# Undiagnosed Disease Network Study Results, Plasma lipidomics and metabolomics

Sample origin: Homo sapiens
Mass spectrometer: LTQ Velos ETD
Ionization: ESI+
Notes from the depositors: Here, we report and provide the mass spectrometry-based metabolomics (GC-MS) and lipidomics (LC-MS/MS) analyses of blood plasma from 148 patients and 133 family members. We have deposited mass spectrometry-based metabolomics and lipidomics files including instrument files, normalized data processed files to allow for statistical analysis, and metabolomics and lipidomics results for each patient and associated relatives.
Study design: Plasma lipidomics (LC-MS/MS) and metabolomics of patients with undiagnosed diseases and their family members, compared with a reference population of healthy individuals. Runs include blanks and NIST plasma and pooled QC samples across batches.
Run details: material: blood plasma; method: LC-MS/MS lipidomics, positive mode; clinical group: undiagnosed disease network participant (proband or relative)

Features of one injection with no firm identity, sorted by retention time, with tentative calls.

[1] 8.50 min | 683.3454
# ++++ [> 50 %]
369.182 / 627.283 [C31H49O9P2+ loss of C4H8]
# +++ [20–50 %]
313.120 [C15H22O5P+] / 543.190 [C25H37O9P2+ loss of C10H20] / 571.221 [C27H41O9P2+ loss of C8H16] / 599.253 [C29H45O9P2+ loss of C6H12] / 683.346 [precursor]
# ++ [5–20 %]
181.026 [C5H10O5P+] / 283.109 [C14H20O4P+] / 655.315 [C33H53O9P2+ loss of C2H4]
-> Best ion formula, uncertain: C35H57O9P2+. Another ion of the same compound would help confirm this.

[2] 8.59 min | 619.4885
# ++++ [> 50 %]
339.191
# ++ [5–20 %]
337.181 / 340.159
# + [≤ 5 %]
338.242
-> Best ion formula, uncertain: C36H68NaO6+. This scan alone may not settle the call.

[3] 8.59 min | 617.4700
# ++++ [> 50 %]
617.473 [precursor]
# ++ [5–20 %]
337.234 [C18H34NaO4+] / 339.250 [C18H36NaO4+]
# + [≤ 5 %]
335.218 [C18H32NaO4+]
-> Best ion formula, uncertain: C36H66NaO6+.

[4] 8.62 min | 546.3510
# ++++ [> 50 %]
146.982 [C2H5NaO4P+] / 341.304 [C21H41O3+] / 487.279 [C23H45NaO7P+ loss of C3H9N]
# +++ [20–50 %]
546.353 [precursor]
# + [≤ 5 %]
363.287
-> Probably LPC 18:0, C26H54NO7P, as [M+Na]+.

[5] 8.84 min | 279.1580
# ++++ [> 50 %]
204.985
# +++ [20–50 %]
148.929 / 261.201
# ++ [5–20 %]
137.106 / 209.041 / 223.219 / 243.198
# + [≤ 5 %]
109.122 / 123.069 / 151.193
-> The ion is C16H23O4+. This scan alone may not settle the call. Some main peaks are unassigned, so the spectrum may be mixed.

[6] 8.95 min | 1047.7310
# ++++ [> 50 %]
104.107 [C5H14NO+] / 184.073 [C5H15NO4P+] / 524.371
# ++ [5–20 %]
506.361 / 525.375
# + [≤ 5 %]
185.077 / 258.110 / 507.364
-> The ion is C52H109N2O14P2+. Likely class: Glycerophospholipids.

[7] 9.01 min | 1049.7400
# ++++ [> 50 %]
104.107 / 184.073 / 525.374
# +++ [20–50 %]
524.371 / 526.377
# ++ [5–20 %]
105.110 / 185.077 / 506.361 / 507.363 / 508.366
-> Best ion formula, uncertain: C52H109N2O14P2+. The selected precursor is its M+2 isotope peak.

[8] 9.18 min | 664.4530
# ++++ [> 50 %]
184.024 [C7H6NO5+]
# + [≤ 5 %]
546.411 / 608.495
-> Best ion formula, uncertain: C34H67NO9P+. This scan alone may not settle the call.

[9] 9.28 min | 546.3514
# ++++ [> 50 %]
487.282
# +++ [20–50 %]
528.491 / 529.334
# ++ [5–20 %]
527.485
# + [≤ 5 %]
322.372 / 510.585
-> The ion is C26H54NNaO7P+. This scan alone may not settle the call.

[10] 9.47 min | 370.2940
# ++++ [> 50 %]
123.053
# +++ [20–50 %]
154.106 / 199.105
# ++ [5–20 %]
81.109 / 98.097 [C6H12N+] / 161.067 / 217.089 / 296.312 / 311.244 / 339.191
-> Best ion formula, uncertain: C21H40NO4+. This scan alone may not settle the call.

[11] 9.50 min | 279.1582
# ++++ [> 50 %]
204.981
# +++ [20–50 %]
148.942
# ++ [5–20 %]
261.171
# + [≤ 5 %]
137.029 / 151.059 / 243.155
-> The ion is C16H23O4+. This scan alone may not settle the call. Some main peaks are unassigned, so the spectrum may be mixed.

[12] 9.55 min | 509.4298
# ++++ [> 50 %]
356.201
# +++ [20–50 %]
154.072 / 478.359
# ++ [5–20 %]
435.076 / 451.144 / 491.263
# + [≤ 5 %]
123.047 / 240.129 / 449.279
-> Best ion formula, uncertain: C30H57N2O4+. This scan alone may not settle the call.

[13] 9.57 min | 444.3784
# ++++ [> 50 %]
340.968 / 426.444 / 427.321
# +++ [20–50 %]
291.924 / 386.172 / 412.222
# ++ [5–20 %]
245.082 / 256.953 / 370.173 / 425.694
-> Best ion formula, uncertain: C24H50N3O4+. This scan alone may not settle the call. Some main peaks are unassigned, so the spectrum may be mixed.

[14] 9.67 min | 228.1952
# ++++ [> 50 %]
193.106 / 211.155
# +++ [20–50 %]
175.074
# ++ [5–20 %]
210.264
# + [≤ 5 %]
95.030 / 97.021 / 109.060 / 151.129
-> Best ion formula, uncertain: C13H26NO2+. Some main peaks are unassigned, so the spectrum may be mixed.

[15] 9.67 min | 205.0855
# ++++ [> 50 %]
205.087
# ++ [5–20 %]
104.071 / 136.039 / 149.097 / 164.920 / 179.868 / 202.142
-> Best ion formula, uncertain: C12H13O3+. This scan alone may not settle the call.

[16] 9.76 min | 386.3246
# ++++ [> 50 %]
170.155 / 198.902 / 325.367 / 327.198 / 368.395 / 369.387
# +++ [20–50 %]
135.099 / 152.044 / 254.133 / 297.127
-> Best ion formula, uncertain: C22H44NO4+.

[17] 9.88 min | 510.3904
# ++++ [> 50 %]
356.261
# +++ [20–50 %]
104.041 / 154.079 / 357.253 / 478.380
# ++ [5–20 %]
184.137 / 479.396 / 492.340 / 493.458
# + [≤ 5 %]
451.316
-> The ion is C26H57NO6P+. This scan alone may not settle the call.

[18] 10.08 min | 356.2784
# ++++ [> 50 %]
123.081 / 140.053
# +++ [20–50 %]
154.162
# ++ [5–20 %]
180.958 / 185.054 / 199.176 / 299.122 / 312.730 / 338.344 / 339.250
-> Best ion formula, uncertain: C20H38NO4+. This scan alone may not settle the call. Some main peaks are unassigned, so the spectrum may be mixed.

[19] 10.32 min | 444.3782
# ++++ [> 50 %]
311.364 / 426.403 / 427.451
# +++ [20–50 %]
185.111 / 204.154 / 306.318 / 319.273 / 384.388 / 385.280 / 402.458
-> Reads as siloxane background ion. This scan alone may not settle the call.

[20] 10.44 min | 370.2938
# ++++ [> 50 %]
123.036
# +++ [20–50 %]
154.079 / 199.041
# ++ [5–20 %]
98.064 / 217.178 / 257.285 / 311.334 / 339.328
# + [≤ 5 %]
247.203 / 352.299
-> Best ion formula, uncertain: C21H40NO4+. This scan alone may not settle the call.

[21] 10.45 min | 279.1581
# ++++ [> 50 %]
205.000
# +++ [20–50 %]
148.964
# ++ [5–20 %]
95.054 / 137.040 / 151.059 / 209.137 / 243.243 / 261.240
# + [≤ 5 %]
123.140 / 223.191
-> The ion is C16H23O4+. This scan alone may not settle the call. Some main peaks are unassigned, so the spectrum may be mixed.

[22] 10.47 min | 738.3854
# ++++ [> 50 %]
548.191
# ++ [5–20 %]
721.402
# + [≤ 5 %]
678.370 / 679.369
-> Best ion formula, uncertain: C42H57KN3O6+. Another ion of the same compound would help confirm this.

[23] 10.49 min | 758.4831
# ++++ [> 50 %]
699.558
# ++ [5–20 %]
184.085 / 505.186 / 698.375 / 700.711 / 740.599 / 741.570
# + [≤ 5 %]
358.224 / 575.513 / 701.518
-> Best ion formula, uncertain: C44H64N5O6+. Another ion of the same compound would help confirm this.

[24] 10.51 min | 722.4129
# ++++ [> 50 %]
722.414 [precursor]
# +++ [20–50 %]
532.278
# ++ [5–20 %]
213.125 [C13H18NaO+]
# + [≤ 5 %]
191.143 [C13H19O+]
-> Tentatively Antioxidant TH-1790, Cc1cc(C(C)(C)C)c(O)c(C)c1Cn1c(=O)n(Cc2c(C)cc(C(C)(C)C)c(O)c2C)c(=O)n(Cc2c(C)cc(C(C)(C)C)c(O)c2C)c1=O (C42H57N3O6, [M+Na]+). Likely class: Benzene and substituted derivatives.
Chance of each structure for C42H57N3O6 [M+Na]+: Antioxidant TH-1790, Cc1cc(C(C)(C)C)c(O)c(C)c1Cn1c(=O)n(Cc2c(C)cc(C(C)(C)C)c(O)c2C)c(=O)n(Cc2c(C)cc(C(C)(C)C)c(O)c2C)c1=O: 57% | CCc1cc(Cn2c(=O)n(Cc3cc(CC)c(O)c(C(C)(C)C)c3)c(=O)n(Cc3cc(CC)c(O)c(C(C)(C)C)c3)c2=O)cc(C(C)(C)C)c1O: 4% | CC(C)c1cc(Cn2c(=O)n(Cc3cc(C(C)C)c(O)c(C(C)C)c3)c(=O)n(Cc3cc(C(C)C)c(O)c(C(C)C)c3)c2=O)cc(C(C)C)c1O: 4% | not listed: 35%

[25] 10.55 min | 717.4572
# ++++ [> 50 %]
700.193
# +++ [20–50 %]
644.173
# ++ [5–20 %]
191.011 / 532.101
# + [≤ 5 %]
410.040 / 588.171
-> Best ion formula, uncertain: C42H61N4O6+. This scan alone may not settle the call. Some main peaks are unassigned, so the spectrum may be mixed.

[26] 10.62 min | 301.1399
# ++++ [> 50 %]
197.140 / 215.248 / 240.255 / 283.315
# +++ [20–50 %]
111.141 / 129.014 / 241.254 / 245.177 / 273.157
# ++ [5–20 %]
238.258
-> The ion is C16H22NaO4+. Another ion of the same compound would help confirm this.

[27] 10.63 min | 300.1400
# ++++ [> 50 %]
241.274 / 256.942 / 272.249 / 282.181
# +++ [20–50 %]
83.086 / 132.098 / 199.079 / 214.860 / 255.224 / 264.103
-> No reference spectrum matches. No confident formula. Low-mass fragments fit 83.086 C6H11+.

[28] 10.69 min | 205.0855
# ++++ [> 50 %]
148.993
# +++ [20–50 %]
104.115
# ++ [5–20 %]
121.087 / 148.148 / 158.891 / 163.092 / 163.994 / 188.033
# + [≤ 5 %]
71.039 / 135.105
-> Best ion formula, uncertain: C12H13O3+. This scan alone may not settle the call. Some main peaks are unassigned, so the spectrum may be mixed.

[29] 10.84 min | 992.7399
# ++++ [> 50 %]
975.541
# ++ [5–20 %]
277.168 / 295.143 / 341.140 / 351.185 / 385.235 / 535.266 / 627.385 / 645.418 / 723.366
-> Best ion formula, uncertain: C50H106NO17+. This scan alone may not settle the call. Some main peaks are unassigned, so the spectrum may be mixed.

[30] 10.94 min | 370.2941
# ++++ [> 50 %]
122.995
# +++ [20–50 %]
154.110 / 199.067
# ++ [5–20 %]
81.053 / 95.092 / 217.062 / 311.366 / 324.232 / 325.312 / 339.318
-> Best ion formula, uncertain: C21H40NO4+. This scan alone may not settle the call.

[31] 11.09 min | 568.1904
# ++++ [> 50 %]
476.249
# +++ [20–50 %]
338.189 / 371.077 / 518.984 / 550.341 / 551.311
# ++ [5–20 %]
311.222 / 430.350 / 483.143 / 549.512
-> Reads as siloxane background ion. This scan alone may not settle the call.

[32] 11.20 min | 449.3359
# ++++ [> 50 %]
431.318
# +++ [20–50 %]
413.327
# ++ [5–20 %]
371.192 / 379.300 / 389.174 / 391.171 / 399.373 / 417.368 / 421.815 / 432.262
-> Best ion formula, uncertain: C26H45N2O4+. Some main peaks are unassigned, so the spectrum may be mixed.

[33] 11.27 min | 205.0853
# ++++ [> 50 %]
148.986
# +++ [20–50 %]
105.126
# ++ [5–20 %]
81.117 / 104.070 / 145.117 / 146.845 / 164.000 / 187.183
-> Best ion formula, uncertain: C12H13O3+. This scan alone may not settle the call. Some main peaks are unassigned, so the spectrum may be mixed.

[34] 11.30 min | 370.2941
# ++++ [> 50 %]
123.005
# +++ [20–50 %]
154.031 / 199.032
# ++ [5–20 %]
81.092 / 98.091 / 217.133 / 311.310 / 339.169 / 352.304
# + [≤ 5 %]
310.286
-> Best ion formula, uncertain: C21H40NO4+. This scan alone may not settle the call. Some main peaks are unassigned, so the spectrum may be mixed.
